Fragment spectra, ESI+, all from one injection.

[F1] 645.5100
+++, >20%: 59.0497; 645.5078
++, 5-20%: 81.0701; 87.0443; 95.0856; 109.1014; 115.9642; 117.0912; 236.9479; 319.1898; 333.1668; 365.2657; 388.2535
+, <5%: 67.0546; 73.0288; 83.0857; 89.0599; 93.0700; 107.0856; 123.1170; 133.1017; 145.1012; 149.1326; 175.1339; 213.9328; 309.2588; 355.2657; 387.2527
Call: Tentative composition C38H70NaO6+. Eluted at 6.9 min.
Assigned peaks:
  645.5078 = precursor
  387.2527 = C22H36NaO4+
  365.2657 = C20H38NaO4+
  333.1668 = C17H26NaO5+
  309.2588 = C23H33+
  175.1339 = C9H19O3+
  149.1326 = C11H17+
  145.1012 = C11H13+
  123.1170 = C9H15+
  117.0912 = C6H13O2+
  109.1014 = C8H13+
  107.0856 = C8H11+
  95.0856 = C7H11+
  93.0700 = C7H9+
  87.0443 = C4H7O2+
  83.0857 = C6H11+
  81.0701 = C6H9+
  73.0288 = C3H5O2+
  67.0546 = C5H7+
  59.0497 = C3H7O+

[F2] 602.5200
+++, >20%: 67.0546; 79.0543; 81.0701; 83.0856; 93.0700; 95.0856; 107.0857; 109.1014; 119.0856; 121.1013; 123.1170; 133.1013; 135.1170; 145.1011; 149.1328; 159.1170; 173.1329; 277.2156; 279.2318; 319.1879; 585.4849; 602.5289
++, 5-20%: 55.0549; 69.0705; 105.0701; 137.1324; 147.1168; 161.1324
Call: Small ions: 173.1329 C13H17+, 161.1324 C12H17+, 159.1170 C12H15+, 149.1328 C11H17+, 147.1168 C11H15+, 145.1011 C11H13+, 137.1324 C10H17+, 135.1170 C10H15+, 123.1170 C9H15+, 119.0856 C9H11+, 109.1014 C8H13+, 107.0857 C8H11+, 105.0701 C8H9+, 95.0856 C7H11+, 93.0700 C7H9+, 83.0856 C6H11+, 81.0701 C6H9+, 79.0543 C6H7+, 69.0705 C5H9+, 67.0546 C5H7+, 55.0549 C4H7+. Eluted at 6.9 min.

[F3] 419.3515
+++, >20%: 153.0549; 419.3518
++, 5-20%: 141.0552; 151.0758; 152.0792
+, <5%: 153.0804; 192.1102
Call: C27H47O3+; most likely C27H46O3 as [M+H]+. No structure assigned. Confidence 0.88. Eluted at 6.8 min.
Chance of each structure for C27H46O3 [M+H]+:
  CCCCCCCCCCCCCCCCCCCCC1=CC(=O)C=C(OC)C1=O (in silico), p=8%
  COc1c(O)cc(O)cc1CCC(C)CCCC(C)CCCC(C)CCC=C(C)C, p=4%
  none of these, p=88%
Assigned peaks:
  419.3518 = precursor
  153.0549 = C8H9O3+
  151.0758 = C9H11O2+
  141.0552 = C7H9O3+

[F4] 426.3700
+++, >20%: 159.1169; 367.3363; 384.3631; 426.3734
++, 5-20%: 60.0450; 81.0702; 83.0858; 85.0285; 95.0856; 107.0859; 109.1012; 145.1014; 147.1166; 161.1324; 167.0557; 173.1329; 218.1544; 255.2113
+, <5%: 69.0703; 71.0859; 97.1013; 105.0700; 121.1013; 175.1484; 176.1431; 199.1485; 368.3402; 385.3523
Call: Tentative composition C29H48NO+. Class: Steroids and steroid derivatives. Confidence 0.76. Eluted at 6.9 min.
Chance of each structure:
  CC(=O)NC1CCC2(C)C(=CC=C3C2CCC2(C)C3CCC2C(C)CCCC(C)C)C1 as [M+H]+, p=7%
  CC(=O)NC1CC2C3CCC(C(C)CCCC(C)C)C3(C)CCC2C2(C)CCC(O)CC12O as [M+H-2H2O]+, p=4%
  none of these, p=89%
Assigned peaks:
  426.3734 = precursor
  384.3631 = C27H46N+
  367.3363 = C27H43+
  255.2113 = C19H27+
  218.1544 = C14H20NO+
  199.1485 = C15H19+
  176.1431 = C12H18N+
  175.1484 = C13H19+
  173.1329 = C13H17+
  161.1324 = C12H17+
  159.1169 = C12H15+
  147.1166 = C11H15+
  145.1014 = C11H13+
  109.1012 = C8H13+
  107.0859 = C8H11+
  105.0700 = C8H9+
  97.1013 = C7H13+
  95.0856 = C7H11+
  83.0858 = C6H11+
  81.0702 = C6H9+
  71.0859 = C5H11+
  69.0703 = C5H9+
  60.0450 = C2H6NO+

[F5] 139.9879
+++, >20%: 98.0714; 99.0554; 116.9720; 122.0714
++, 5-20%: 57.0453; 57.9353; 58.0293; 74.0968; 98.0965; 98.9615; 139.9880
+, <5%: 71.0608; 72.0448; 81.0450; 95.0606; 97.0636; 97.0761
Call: Reads as inorganic or metal-containing ion. A better scan would help confirm this. Confidence 0.78. Eluted at 6.9 min.

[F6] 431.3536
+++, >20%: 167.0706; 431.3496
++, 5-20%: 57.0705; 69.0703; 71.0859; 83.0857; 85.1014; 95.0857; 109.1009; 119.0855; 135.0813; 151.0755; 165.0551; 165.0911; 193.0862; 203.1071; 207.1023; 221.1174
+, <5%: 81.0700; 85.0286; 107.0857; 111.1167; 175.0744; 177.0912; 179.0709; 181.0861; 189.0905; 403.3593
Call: C28H47O3+; most likely C28H46O3 as [M+H]+. No structure assigned. Confidence 0.75. Eluted at 6.8 min.
Chance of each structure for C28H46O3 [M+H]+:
  CC(=CCC1=C(O)C(C)=C(C)C(=O)C1=O)CCCC(C)CCCC(C)CCCC(C)C, p=25%
  CC1=C(C)C2=C(CCC(C)(CCCC(C)CCCC(C)CCCC(C)C)O2)C(=O)C1=O, p=19%
  2-hexadecyl-2,7,8-trimethyl-3,4-dihydrochromene-5,6-dione, CCCCCCCCCCCCCCCCC1(C)CCC2=C(O1)C(C)=C(C)C(=O)C2=O, p=3%
  none of these, p=53%
Assigned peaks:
  431.3496 = precursor
  221.1174 = C13H17O3+
  207.1023 = C12H15O3+
  203.1071 = C13H15O2+
  193.0862 = C11H13O3+
  177.0912 = C11H13O2+
  167.0706 = C9H11O3+
  165.0911 = C10H13O2+
  165.0551 = C9H9O3+
  151.0755 = C9H11O2+
  135.0813 = C9H11O+
  119.0855 = C9H11+
  109.1009 = C8H13+
  95.0857 = C7H11+
  85.1014 = C6H13+
  85.0286 = C4H5O2+
  83.0857 = C6H11+
  81.0700 = C6H9+
  71.0859 = C5H11+
  69.0703 = C5H9+
  57.0705 = C4H9+

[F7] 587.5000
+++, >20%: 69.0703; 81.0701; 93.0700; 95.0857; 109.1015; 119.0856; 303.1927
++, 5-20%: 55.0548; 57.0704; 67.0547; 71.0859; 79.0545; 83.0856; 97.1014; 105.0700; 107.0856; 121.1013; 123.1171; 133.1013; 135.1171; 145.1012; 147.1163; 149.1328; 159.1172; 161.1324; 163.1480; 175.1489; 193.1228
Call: Ranked ion formulas (unconfirmed): C33H67N2O6+, score 0.78. Top candidate: [M+H]+ of C33H66N2O6. If C33H67N2O6+: assigned ions: 303.1927 C14H27N2O5+, 193.1228 C12H17O2+, 175.1489 C13H19+, 163.1480 C12H19+, 161.1324 C12H17+, 159.1172 C12H15+, 149.1328 C11H17+, 147.1163 C11H15+, 145.1012 C11H13+, 135.1171 C10H15+, 123.1171 C9H15+, 119.0856 C9H11+, 109.1015 C8H13+, 107.0856 C8H11+, 105.0700 C8H9+, 97.1014 C7H13+, 95.0857 C7H11+, 93.0700 C7H9+, 83.0856 C6H11+, 81.0701 C6H9+, 79.0545 C6H7+, 71.0859 C5H11+, 69.0703 C5H9+, 67.0547 C5H7+, 57.0704 C4H9+, 55.0548 C4H7+. Eluted at 6.8 min.

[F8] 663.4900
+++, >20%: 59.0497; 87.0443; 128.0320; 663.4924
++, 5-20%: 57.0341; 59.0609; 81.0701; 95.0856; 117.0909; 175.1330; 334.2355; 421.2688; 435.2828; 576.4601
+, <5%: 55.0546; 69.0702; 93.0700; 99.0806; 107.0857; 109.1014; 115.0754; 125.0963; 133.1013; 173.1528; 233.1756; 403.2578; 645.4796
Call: Tentatively Topostin D (D640), CCCCCCCCCCCCCC(CC(=O)NCC(=O)NC(CO)C(=O)O)OC(=O)CCCCCCCCCCCC(C)C or a related isomer (C36H68N2O7, [M+Na]+). Class: Carboxylic acids and derivatives. Confidence 0.51. Eluted at 6.8 min.
Chance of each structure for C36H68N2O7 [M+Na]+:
  CC(C)CCCCCCCCCCCC(=O)OC(CCCCCCCCCCC(C)C)CC(=O)NCC(=O)NC(CO)C(=O)O, p=19%
  CC(C)CCCCCCCCCCCC(CC(=O)NCC(=O)NC(CO)C(=O)O)OC(=O)CCCCCCCCCCC(C)C (in silico), p=4%
  Topostin D (D640), CCCCCCCCCCCCCC(CC(=O)NCC(=O)NC(CO)C(=O)O)OC(=O)CCCCCCCCCCCC(C)C, p=4%
  NAGlySer 15:0/16:0, CCCCCCCCCCCCCCC(=O)OC(CCCCCCCC)CCCCCCC(=O)NCC(=O)NC(CO)C(=O)O, p=4%
  none of these, p=69%
Assigned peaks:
  663.4924 = precursor
  645.4796 = C36H66N2NaO6+
  435.2828 = C22H40N2NaO5+
  421.2688 = C21H38N2NaO5+
  334.2355 = C18H33NNaO3+
  175.1330 = C9H19O3+
  128.0320 = C3H7NNaO3+
  125.0963 = C8H13O+
  117.0909 = C6H13O2+
  115.0754 = C6H11O2+
  109.1014 = C8H13+
  95.0856 = C7H11+
  87.0443 = C4H7O2+
  81.0701 = C6H9+
  59.0609 = C2H7N2+
  59.0497 = C3H7O+
  57.0341 = C3H5O+

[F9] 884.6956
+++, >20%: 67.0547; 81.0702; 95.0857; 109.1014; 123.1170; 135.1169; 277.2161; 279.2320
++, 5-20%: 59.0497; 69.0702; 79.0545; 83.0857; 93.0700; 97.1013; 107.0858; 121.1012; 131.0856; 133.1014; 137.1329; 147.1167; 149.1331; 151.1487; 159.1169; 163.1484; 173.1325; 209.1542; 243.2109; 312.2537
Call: Small ions: 173.1325 C13H17+, 163.1484 C12H19+, 159.1169 C12H15+, 151.1487 C11H19+, 149.1331 C11H17+, 147.1167 C11H15+, 137.1329 C10H17+, 135.1169 C10H15+, 131.0856 C10H11+, 123.1170 C9H15+, 109.1014 C8H13+, 107.0858 C8H11+, 97.1013 C7H13+, 95.0857 C7H11+, 93.0700 C7H9+, 83.0857 C6H11+, 81.0702 C6H9+, 79.0545 C6H7+, 69.0702 C5H9+, 67.0547 C5H7+, 59.0497 C3H7O+. Eluted at 6.8 min.

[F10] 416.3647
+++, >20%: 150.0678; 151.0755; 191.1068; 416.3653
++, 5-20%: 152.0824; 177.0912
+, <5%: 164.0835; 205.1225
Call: Ranked ion formulas (unconfirmed): C24H51NO2P+, score 0.08. Eluted at 6.9 min.

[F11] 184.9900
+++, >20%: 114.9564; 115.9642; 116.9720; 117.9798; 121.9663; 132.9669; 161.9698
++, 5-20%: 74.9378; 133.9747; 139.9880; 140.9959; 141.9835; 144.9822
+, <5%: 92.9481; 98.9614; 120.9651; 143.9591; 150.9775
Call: Reads as inorganic or metal-containing ion. Confidence 0.80. Eluted at 6.9 min.

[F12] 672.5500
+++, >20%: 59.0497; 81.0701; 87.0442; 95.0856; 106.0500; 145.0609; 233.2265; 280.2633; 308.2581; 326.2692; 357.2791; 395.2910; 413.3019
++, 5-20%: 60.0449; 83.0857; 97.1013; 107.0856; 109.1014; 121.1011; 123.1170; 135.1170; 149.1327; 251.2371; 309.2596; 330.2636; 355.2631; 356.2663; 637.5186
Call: Tentatively CC(C)CCCCCCCCCCCC(=O)OC(CCCCCCCCCCCC(C)C)CC(=O)NCC(=O)NC(CO)C(=O)O or a related isomer (C37H70N2O7, [M+NH4]+). Class: Carboxylic acids and derivatives. Confidence 0.52. Eluted at 6.9 min.
Chance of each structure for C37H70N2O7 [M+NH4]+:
  CC(C)CCCCCCCCCCCC(=O)OC(CCCCCCCCCCCC(C)C)CC(=O)NCC(=O)NC(CO)C(=O)O, p=20%
  none of these, p=80%
Assigned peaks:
  637.5186 = C37H69N2O6+
  413.3019 = C22H41N2O5+
  357.2791 = C24H37O2+
  355.2631 = C24H35O2+
  330.2636 = C18H36NO4+
  326.2692 = C19H36NO3+
  308.2581 = C19H34NO2+
  280.2633 = C18H34NO+
  251.2371 = C17H31O+
  233.2265 = C17H29+
  149.1327 = C11H17+
  145.0609 = C5H9N2O3+
  135.1170 = C10H15+
  123.1170 = C9H15+
  109.1014 = C8H13+
  107.0856 = C8H11+
  106.0500 = C3H8NO3+
  97.1013 = C7H13+
  95.0856 = C7H11+
  87.0442 = C4H7O2+
  83.0857 = C6H11+
  81.0701 = C6H9+
  60.0449 = C2H6NO+
  59.0497 = C3H7O+

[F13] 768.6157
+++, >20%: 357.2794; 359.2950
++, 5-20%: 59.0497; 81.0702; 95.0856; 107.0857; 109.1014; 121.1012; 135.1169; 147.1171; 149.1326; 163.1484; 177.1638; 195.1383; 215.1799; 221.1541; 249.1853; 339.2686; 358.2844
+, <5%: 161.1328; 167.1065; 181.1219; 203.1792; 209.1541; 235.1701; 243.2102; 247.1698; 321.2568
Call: Tentatively CC(CCC(=O)O)C1CCC2C3CCC4CC(OC(=O)CCC(C)C5CCC6C7C(O)CC8CC(O)CCC8(C)C7CCC56C)CCC4(C)C3CCC12C or a related isomer (C48H78O6, [M+NH4]+). Class: Steroids and steroid derivatives. Confidence 0.52. Eluted at 6.9 min.
Chance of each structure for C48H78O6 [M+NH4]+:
  CC(CCC(=O)O)C1CCC2C3CCC4CC(OC(=O)CCC(C)C5CCC6C7C(O)CC8CC(O)CCC8(C)C7CCC56C)CCC4(C)C3CCC12C, p=6%
  CC(CCC(=O)O)C1CCC2C3CCC4CC(OC(=O)CCC(C)C5CCC6C7CC(O)C8CC(O)CCC8(C)C7CCC56C)CCC4(C)C3CCC12C, p=5%
  CC(CCC(=O)OC1CCC2(C)C(C1)CC(O)C1C2CCC2(C)C(C(C)CCC(=O)O)CCC12)C1CCC2C3C(O)CC4CCCCC4(C)C3CCC12C, p=4%
  none of these, p=85%
Assigned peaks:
  359.2950 = C24H39O2+
  357.2794 = C24H37O2+
  339.2686 = C24H35O+
  321.2568 = C24H33+
  249.1853 = C16H25O2+
  247.1698 = C16H23O2+
  243.2102 = C18H27+
  235.1701 = C15H23O2+
  221.1541 = C14H21O2+
  215.1799 = C16H23+
  209.1541 = C13H21O2+
  203.1792 = C15H23+
  195.1383 = C12H19O2+
  181.1219 = C11H17O2+
  177.1638 = C13H21+
  167.1065 = C10H15O2+
  163.1484 = C12H19+
  161.1328 = C12H17+
  149.1326 = C11H17+
  147.1171 = C11H15+
  135.1169 = C10H15+
  109.1014 = C8H13+
  107.0857 = C8H11+
  95.0856 = C7H11+
  81.0702 = C6H9+
  59.0497 = C3H7O+

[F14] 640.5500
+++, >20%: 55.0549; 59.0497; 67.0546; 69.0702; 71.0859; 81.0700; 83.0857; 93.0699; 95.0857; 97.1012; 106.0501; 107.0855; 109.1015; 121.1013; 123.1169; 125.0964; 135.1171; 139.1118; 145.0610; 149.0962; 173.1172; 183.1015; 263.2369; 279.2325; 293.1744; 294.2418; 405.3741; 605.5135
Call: Tentative composition C38H74NO6+. Confidence 0.84. Eluted at 6.9 min.
Assigned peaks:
  605.5135 = C38H69O5+
  405.3741 = C27H49O2+
  294.2418 = C18H32NO2+
  293.1744 = C17H25O4+
  279.2325 = C18H31O2+
  263.2369 = C18H31O+
  183.1015 = C10H15O3+
  173.1172 = C9H17O3+
  149.0962 = C10H13O+
  139.1118 = C9H15O+
  135.1171 = C10H15+
  125.0964 = C8H13O+
  123.1169 = C9H15+
  109.1015 = C8H13+
  107.0855 = C8H11+
  97.1012 = C7H13+
  95.0857 = C7H11+
  93.0699 = C7H9+
  83.0857 = C6H11+
  81.0700 = C6H9+
  71.0859 = C5H11+
  69.0702 = C5H9+
  67.0546 = C5H7+
  59.0497 = C3H7O+
  55.0549 = C4H7+

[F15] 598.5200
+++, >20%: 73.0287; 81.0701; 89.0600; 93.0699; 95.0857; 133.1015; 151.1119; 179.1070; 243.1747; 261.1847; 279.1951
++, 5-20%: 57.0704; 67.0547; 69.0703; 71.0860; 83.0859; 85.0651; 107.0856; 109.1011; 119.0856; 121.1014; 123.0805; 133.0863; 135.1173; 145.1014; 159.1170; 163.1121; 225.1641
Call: Small ions: 159.1170 C12H15+, 145.1014 C11H13+, 135.1173 C10H15+, 119.0856 C9H11+, 109.1011 C8H13+, 107.0856 C8H11+, 95.0857 C7H11+, 93.0699 C7H9+, 89.0600 C4H9O2+, 83.0859 C6H11+, 81.0701 C6H9+, 73.0287 C3H5O2+, 71.0860 C5H11+, 69.0703 C5H9+, 67.0547 C5H7+, 57.0704 C4H9+. Eluted at 6.8 min.

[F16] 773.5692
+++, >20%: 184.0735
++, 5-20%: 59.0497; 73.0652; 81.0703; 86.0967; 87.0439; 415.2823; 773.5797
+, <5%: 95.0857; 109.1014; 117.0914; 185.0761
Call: Small ions: 87.0439 C4H7O2+, 86.0967 C5H12N+, 81.0703 C6H9+, 73.0652 C4H9O+, 59.0497 C3H7O+. Eluted at 6.9 min.

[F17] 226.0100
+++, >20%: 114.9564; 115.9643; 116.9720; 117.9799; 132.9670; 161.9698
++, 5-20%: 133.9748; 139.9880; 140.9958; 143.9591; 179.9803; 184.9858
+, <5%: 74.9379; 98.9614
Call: Reads as inorganic or metal-containing ion. Confidence 0.80. Eluted at 6.9 min.

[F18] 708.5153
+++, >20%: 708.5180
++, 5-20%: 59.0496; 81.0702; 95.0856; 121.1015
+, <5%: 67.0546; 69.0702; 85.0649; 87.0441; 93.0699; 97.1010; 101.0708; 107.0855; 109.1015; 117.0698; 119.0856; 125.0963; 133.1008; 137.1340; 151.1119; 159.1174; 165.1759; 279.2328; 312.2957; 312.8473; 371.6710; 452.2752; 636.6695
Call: Small ions: 159.1174 C12H15+, 119.0856 C9H11+, 117.0698 C9H9+, 109.1015 C8H13+, 107.0855 C8H11+, 101.0708 C4H9N2O+, 97.1010 C7H13+, 95.0856 C7H11+, 93.0699 C7H9+, 87.0441 C4H7O2+, 81.0702 C6H9+, 69.0702 C5H9+, 67.0546 C5H7+, 59.0496 C3H7O+. Ranked ion formulas (unconfirmed): C37H75NO9P+, score 0.47. Eluted at 6.9 min.

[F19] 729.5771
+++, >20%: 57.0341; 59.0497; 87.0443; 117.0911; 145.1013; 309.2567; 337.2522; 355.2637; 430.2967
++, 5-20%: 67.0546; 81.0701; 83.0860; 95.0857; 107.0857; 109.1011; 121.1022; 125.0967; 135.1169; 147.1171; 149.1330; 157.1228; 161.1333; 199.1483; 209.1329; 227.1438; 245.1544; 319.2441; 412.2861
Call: Tentative composition C44H77N2O6+. Another ion of the same compound would help confirm this. Confidence 0.78. Eluted at 6.9 min.
Assigned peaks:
  430.2967 = C26H40NO4+
  412.2861 = C26H38NO3+
  355.2637 = C24H35O2+
  337.2522 = C24H33O+
  319.2441 = C24H31+
  309.2567 = C23H33+
  245.1544 = C16H21O2+
  227.1438 = C16H19O+
  209.1329 = C16H17+
  199.1483 = C15H19+
  161.1333 = C12H17+
  157.1228 = C9H17O2+
  149.1330 = C11H17+
  147.1171 = C11H15+
  145.1013 = C11H13+
  135.1169 = C10H15+
  125.0967 = C8H13O+
  117.0911 = C6H13O2+
  109.1011 = C8H13+
  107.0857 = C8H11+
  95.0857 = C7H11+
  87.0443 = C4H7O2+
  83.0860 = C6H11+
  81.0701 = C6H9+
  67.0546 = C5H7+
  59.0497 = C3H7O+
  57.0341 = C3H5O+

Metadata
Mass spectrometer: Q Exactive
Run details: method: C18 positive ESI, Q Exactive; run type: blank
Dataset: Amerindians UrbanizationGradient
Keywords: feces, urine, skin, urban
